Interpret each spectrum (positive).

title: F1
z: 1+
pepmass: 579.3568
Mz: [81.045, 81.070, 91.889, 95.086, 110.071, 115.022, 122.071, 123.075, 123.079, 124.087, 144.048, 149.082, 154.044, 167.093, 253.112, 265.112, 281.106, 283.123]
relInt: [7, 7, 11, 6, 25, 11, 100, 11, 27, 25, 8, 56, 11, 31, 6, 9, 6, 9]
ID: Low-mass fragments fit 167.093 C7H11N4O+, 149.082 C7H9N4+, 124.087 C6H10N3+, 122.071 C6H8N3+, 110.071 C5H8N3+, 95.086 C7H11+, 81.070 C6H9+, 81.045 C4H5N2+. Ranked ion formulas (unconfirmed): C30H51N4O5S+ (score 0.14, explains 89%). It comes off at 3.8 min.

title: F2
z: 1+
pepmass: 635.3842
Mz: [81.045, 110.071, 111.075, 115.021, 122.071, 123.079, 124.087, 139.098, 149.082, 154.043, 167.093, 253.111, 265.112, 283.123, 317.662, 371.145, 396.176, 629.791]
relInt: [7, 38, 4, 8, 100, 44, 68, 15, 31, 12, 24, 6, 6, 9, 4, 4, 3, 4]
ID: Low-mass fragments fit 167.093 C7H11N4O+, 149.082 C7H9N4+, 139.098 C6H11N4+, 124.087 C6H10N3+, 122.071 C6H8N3+, 110.071 C5H8N3+, 81.045 C4H5N2+. It comes off at 3.9 min.

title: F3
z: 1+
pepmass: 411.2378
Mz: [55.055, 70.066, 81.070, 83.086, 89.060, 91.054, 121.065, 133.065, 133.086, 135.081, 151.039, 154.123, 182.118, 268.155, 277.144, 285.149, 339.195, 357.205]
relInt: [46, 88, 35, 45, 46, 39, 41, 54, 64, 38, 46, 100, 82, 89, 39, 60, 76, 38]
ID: Low-mass fragments fit 154.123 C9H16NO+, 135.081 C9H11O+, 133.086 C6H13O3+, 121.065 C8H9O+, 91.054 C7H7+, 89.060 C4H9O2+, 83.086 C6H11+, 81.070 C6H9+, 70.066 C4H8N+, 55.055 C4H7+. It comes off at 3.9 min.

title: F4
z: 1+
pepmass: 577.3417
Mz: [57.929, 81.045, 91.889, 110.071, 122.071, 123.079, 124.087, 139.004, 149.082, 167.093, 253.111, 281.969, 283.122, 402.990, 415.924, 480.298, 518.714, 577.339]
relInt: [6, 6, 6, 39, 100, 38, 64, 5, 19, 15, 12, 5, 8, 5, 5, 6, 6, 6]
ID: Low-mass fragments fit 167.093 C7H11N4O+, 149.082 C7H9N4+, 124.087 C6H10N3+, 122.071 C6H8N3+, 110.071 C5H8N3+, 81.045 C4H5N2+. It comes off at 4.0 min.

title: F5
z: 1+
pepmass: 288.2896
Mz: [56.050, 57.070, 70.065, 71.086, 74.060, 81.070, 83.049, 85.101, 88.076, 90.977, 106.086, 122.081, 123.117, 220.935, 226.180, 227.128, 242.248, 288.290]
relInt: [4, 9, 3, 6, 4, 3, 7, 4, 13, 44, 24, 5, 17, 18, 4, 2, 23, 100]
ann: [null, "C4H9+", null, "C5H11+", null, "C6H9+", "C5H7O+", "C6H13+", null, null, null, null, "C9H15+ loss of C8H23NO2", null, null, null, "C15H32NO+ loss of C2H6O", "C17H38NO2+ precursor"]
ID: Ion formula probably C17H38NO2+. Confidence 0.86. It comes off at 4.2 min.

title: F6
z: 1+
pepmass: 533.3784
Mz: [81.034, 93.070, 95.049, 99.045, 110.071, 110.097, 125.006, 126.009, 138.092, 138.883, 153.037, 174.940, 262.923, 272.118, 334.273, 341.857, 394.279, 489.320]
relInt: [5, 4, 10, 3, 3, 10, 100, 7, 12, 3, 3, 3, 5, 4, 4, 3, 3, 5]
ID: Low-mass fragments fit 138.092 C8H12NO+, 110.097 C7H12N+, 95.049 C6H7O+, 81.034 C5H5O+. It comes off at 4.2 min.

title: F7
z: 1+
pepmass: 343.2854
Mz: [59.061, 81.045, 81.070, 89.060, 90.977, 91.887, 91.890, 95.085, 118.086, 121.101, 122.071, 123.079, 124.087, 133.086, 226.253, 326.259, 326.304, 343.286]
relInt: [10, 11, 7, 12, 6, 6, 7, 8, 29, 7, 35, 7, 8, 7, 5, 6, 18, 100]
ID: Neutral losses: NH3 to 326.259. Low-mass fragments fit 133.086 C6H13O3+, 124.087 C6H10N3+, 122.071 C6H8N3+, 121.101 C9H13+, 118.086 C5H12NO2+, 95.085 C7H11+, 89.060 C4H9O2+, 81.070 C6H9+, 81.045 C4H5N2+, 59.061 C2H7N2+. It comes off at 4.5 min.

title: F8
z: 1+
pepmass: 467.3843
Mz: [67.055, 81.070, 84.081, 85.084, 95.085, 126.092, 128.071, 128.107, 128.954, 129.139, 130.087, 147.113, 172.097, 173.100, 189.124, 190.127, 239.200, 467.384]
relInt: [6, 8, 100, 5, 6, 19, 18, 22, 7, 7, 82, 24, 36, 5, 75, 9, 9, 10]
ann: ["C5H7+", "C6H9+", "C5H10N+", null, "C7H11+", "C7H12NO+", "C6H10NO2+", "C7H14NO+", null, "C7H17N2+", "C6H12NO2+", "C6H15N2O2+", "C8H14NO3+", null, "C8H17N2O3+", null, "C15H27O2+", "C27H51N2O4+ precursor"]
ID: Ion C27H51N2O4+, likely [M+H]+ of C27H50N2O4; structure open. Class: Carboxylic acids and derivatives. Confidence 0.87. It comes off at 4.5 min.

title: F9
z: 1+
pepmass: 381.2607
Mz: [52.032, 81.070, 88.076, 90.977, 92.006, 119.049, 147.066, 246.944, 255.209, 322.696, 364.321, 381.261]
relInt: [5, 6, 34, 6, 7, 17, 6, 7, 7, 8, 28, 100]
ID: Ion formula probably C20H38NaO5+. This ion alone may not settle the call. It comes off at 4.7 min.

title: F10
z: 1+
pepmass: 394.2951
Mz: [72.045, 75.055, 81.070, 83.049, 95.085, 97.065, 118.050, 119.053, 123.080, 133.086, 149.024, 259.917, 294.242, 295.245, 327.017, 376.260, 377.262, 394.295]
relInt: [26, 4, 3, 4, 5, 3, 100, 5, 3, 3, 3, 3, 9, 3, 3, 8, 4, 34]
ann: ["C3H6NO+", null, null, "C5H7O+", "C7H11+", null, "C4H8NO3+", null, null, null, null, null, "C18H32NO2+ loss of C5H8O2", null, null, null, null, "C23H40NO4+ precursor"]
ID: Ion formula probably C23H40NO4+. This ion alone may not settle the call. Confidence 0.61. It comes off at 4.8 min.

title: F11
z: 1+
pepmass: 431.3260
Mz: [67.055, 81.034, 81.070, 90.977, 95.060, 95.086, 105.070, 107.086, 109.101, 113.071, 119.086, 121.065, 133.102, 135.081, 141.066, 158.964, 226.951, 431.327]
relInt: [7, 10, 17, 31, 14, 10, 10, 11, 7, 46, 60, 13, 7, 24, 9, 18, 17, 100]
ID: Low-mass fragments fit 141.066 C6H9N2O2+, 135.081 C9H11O+, 133.102 C10H13+, 121.065 C8H9O+, 119.086 C9H11+, 113.071 C5H9N2O+, 109.101 C8H13+, 107.086 C8H11+, 105.070 C8H9+, 95.086 C7H11+, 95.060 C5H7N2+, 81.070 C6H9+, 81.034 C5H5O+, 67.055 C5H7+. It comes off at 4.9 min.

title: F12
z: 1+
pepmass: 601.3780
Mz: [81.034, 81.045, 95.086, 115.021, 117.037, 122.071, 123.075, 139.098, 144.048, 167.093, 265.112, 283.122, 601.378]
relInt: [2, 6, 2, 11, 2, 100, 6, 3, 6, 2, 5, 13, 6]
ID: Low-mass fragments fit 122.071 C6H8N3+, 81.045 C4H5N2+. It comes off at 4.9 min.

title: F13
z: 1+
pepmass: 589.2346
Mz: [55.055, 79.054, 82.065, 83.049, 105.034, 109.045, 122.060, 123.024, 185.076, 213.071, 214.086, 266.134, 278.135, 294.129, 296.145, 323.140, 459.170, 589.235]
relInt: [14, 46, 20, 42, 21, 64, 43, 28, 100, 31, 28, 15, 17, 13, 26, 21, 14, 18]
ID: Low-mass fragments fit 122.060 C7H8NO+, 83.049 C5H7O+, 82.065 C5H8N+, 79.054 C6H7+, 55.055 C4H7+. It comes off at 4.9 min.

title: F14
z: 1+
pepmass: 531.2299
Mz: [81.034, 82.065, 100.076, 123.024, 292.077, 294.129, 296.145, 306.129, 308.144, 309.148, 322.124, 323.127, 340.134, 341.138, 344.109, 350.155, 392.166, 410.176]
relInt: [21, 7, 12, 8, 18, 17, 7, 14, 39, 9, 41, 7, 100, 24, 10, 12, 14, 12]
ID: Low-mass fragments fit 100.076 C5H10NO+, 82.065 C5H8N+, 81.034 C5H5O+. It comes off at 4.9 min.

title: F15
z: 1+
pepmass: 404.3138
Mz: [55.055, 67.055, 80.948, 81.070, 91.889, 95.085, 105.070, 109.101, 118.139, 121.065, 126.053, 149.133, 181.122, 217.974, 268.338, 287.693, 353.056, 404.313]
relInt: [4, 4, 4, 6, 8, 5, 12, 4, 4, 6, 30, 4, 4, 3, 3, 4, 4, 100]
ann: ["C4H7+", "C5H7+", null, "C6H9+", null, "C7H11+", "C8H9+", "C8H13+", null, "C8H9O+", "C4H9NNaO2+", "C11H17+", "C11H17O2+", null, null, null, null, "C23H43NNaO3+ precursor"]
ID: Ion formula probably C23H43NNaO3+. Confidence 0.52. It comes off at 5.0 min.

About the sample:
Sample origin: Homo sapiens
MS platform: Q Exactive
Clinical group: schizophrenia
Material: stool
Method: positive mode, Q Exactive
Dataset: Schizophrenia and aging study
Tags: Metabolomics, Stool, LC/MS
